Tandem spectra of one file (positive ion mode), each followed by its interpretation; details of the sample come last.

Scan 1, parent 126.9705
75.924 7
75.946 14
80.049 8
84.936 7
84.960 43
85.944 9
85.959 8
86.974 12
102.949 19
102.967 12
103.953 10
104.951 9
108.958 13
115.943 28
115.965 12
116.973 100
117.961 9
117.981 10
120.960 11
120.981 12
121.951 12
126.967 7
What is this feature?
Reads as inorganic or metal-containing ion. Observed at 0.8 min.

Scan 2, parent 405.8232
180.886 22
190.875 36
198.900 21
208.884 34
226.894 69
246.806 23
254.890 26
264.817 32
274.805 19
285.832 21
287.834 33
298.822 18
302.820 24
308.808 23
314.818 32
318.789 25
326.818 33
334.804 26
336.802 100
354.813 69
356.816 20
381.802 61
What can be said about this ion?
Reads as inorganic or metal-containing ion. Observed at 0.9 min.

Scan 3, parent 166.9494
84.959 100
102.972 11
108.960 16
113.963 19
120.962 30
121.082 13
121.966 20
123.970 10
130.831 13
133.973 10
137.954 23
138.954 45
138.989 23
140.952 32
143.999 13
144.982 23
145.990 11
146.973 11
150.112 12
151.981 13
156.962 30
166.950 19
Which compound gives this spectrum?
Mass differences fit CO to 138.954. No formula scored well. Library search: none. Observed at 1.0 min.

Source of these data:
Instrument: maXis
Study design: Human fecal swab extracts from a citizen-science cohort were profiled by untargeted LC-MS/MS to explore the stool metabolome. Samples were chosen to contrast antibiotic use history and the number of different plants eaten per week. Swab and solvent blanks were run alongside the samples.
Sample: run type: blank
Dataset: AMG 500 09202016
